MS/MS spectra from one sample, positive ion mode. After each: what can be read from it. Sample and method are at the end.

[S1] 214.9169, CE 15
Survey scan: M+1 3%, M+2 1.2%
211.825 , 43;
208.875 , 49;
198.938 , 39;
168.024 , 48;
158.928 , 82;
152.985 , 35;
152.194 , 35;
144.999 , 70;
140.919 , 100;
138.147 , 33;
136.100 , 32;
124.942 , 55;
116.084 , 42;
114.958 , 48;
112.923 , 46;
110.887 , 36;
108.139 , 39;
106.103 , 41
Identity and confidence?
Reads as inorganic or metal-containing ion. This scan alone may not settle the call. Eluted at 0.6 min.

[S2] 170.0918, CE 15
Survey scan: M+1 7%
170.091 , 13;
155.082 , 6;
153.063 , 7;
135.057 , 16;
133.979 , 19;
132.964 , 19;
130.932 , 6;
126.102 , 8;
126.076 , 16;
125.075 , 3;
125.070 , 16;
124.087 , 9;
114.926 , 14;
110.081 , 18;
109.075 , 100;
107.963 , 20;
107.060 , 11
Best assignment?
Likely formula C7H11N3O2 ([M+H]+, ion C7H12N3O2+). This scan alone may not settle the call. Eluted at 0.6 min.
Ranked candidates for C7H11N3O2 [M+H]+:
- 0.09 3-methylhistidine, Cn1cncc1CC(N)C(=O)O
- 0.06 1-Methyl-L-histidine, Cn1cnc(CC(N)C(=O)O)c1
- 0.05 Ipronidazole, CC(C)c1ncc([N+](=O)[O-])n1C
- 0.80 something else
Annotated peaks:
- 107.060 = C6H7N2+ (CH5NO2 lost)
- 109.075 = C6H9N2+ (CH3NO2 lost)
- 124.087 = C6H10N3+ (CH2O2 lost)
- 125.070 = C6H9N2O+ (CH3NO lost)
- 126.102 = C6H12N3+ (CO2 lost)
- 135.057 = C7H7N2O+ (H2O + NH3 lost)
- 170.091 = precursor

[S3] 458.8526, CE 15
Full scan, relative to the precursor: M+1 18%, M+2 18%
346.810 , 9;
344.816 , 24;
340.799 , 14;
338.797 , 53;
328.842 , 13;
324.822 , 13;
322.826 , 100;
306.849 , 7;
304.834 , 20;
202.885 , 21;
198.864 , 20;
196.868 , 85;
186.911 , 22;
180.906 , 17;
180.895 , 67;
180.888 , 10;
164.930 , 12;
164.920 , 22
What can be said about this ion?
Reads as inorganic or metal-containing ion. Eluted at 0.6 min.

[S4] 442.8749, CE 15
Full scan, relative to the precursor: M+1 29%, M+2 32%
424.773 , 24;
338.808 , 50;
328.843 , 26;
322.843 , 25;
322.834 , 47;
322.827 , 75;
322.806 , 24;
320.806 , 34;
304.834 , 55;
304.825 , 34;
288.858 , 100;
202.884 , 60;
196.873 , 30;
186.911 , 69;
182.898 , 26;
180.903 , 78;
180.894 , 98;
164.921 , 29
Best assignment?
Reads as inorganic or metal-containing ion. This scan alone may not settle the call. Eluted at 0.6 min.

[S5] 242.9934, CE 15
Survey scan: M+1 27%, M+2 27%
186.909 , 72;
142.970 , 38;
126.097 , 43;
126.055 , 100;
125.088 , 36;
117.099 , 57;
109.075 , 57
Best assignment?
Reads as inorganic or metal-containing ion. This scan alone may not settle the call. Eluted at 0.7 min.

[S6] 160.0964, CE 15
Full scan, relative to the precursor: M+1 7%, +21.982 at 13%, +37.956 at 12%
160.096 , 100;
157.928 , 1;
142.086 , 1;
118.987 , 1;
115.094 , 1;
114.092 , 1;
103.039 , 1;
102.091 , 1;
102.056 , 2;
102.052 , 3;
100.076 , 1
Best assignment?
Composition C7H14NO3+; not identified further. Eluted at 0.7 min.
Ranked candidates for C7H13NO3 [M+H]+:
- 0.12 2-(ethylamino)-4-oxopentanoic acid, CCNC(CC(C)=O)C(=O)O
- 0.88 something else
Annotated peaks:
- 100.076 = C5H10NO+ (C2H4O2 lost)
- 102.056 = C4H8NO2+ (C3H6O lost)
- 102.091 = C5H12NO+ (C2H2O2 lost)
- 103.039 = C4H7O3+ (C3H7N lost)
- 114.092 = C6H12NO+ (CH2O2 lost)
- 142.086 = C7H12NO2+ (H2O lost)
- 160.096 = precursor

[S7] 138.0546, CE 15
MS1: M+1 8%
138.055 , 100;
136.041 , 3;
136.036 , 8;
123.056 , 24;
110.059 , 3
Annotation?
Composition C7H8NO2+; not identified further. Eluted at 0.7 min.

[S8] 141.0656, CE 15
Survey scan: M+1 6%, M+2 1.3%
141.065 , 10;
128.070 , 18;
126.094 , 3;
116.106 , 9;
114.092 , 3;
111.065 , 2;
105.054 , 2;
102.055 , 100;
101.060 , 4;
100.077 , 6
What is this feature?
Composition C6H9N2O2+; not identified further. This scan alone may not settle the call. Eluted at 0.7 min.
Annotated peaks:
- 102.055 = C4H8NO2+ (C2HN lost)
- 141.065 = precursor

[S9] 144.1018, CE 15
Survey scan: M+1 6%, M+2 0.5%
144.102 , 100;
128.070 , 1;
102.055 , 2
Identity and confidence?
Tentative composition C7H14NO2+. Eluted at 0.7 min.
Annotated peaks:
- 102.055 = C4H8NO2+ (C3H6 lost)
- 128.070 = C6H10NO2+ (CH4 lost)
- 144.102 = precursor

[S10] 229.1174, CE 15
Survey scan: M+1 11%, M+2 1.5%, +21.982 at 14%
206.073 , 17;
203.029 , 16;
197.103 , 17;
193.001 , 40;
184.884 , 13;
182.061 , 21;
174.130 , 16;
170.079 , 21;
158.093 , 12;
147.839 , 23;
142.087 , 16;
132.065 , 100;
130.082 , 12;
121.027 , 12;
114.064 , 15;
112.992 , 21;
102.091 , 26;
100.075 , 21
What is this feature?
Tentative composition C10H17N2O4+. This scan alone may not settle the call. Eluted at 0.8 min.

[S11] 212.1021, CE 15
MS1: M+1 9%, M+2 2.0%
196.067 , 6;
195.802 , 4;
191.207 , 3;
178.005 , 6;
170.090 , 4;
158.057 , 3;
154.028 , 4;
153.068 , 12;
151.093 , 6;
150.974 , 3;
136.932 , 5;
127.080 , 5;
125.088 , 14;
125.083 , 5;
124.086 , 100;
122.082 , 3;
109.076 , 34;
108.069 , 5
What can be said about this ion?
Likely formula C9H13N3O3 ([M+H]+, ion C9H14N3O3+). Class: Carboxylic acids and derivatives. This scan alone may not settle the call. Eluted at 0.8 min.
Annotated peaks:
- 109.076 = C6H9N2+ (C3H5NO3 lost)
- 124.086 = C6H10N3+ (C3H4O3 lost)

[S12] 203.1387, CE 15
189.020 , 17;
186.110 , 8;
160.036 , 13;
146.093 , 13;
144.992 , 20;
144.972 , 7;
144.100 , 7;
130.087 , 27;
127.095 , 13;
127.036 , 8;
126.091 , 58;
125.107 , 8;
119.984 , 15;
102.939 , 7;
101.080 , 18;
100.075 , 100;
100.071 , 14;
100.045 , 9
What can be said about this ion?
Tentative composition C9H19N2O3+. The spectrum may be mixed. Eluted at 0.8 min.
Annotated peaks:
- 100.075 = C5H10NO+ (C4H9NO2 lost)
- 125.107 = C7H13N2+ (C2H6O3 lost)
- 126.091 = C7H12NO+ (C2H7NO2 lost)
- 130.087 = C6H12NO2+ (C3H7NO lost)

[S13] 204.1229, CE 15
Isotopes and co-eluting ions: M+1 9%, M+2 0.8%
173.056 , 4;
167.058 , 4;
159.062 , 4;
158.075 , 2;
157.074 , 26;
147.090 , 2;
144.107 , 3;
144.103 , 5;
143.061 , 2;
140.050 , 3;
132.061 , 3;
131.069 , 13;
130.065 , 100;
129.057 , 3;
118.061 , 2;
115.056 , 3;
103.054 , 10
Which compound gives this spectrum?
Tentative composition C9H18NO4+. Eluted at 0.8 min.

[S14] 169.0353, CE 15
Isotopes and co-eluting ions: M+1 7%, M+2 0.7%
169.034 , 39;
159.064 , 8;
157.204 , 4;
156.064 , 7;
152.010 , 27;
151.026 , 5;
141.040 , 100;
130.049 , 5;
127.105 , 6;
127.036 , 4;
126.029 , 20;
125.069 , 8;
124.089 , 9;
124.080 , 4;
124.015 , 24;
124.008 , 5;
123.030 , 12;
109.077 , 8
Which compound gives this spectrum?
[M+H]+ of C5H4N4O3, probably Uric acid, O=c1[nH]c(=O)c2[nH]c(O)nc2[nH]1. Eluted at 0.8 min.
Ranked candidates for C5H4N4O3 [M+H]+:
- 0.71 Uric acid, O=c1[nH]c(=O)c2[nH]c(O)nc2[nH]1
- 0.29 something else
Annotated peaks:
- 123.030 = C4H3N4O+ (CH2O2 lost)
- 124.015 = C4H2N3O2+ (CH3NO lost)
- 126.029 = C4H4N3O2+ (HNCO lost)
- 141.040 = C4H5N4O2+ (CO lost)
- 151.026 = C5H3N4O2+ (H2O lost)
- 169.034 = precursor

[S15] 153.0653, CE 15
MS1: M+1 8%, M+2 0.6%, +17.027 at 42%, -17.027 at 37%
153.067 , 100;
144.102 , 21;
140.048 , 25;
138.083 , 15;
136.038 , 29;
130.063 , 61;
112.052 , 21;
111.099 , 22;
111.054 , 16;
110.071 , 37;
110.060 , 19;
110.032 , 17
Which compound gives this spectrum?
Tentative composition C7H9N2O2+. Some main peaks are unassigned, so the spectrum may be mixed. Eluted at 0.9 min.

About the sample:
MS platform: Waters SYNAPT G2-S
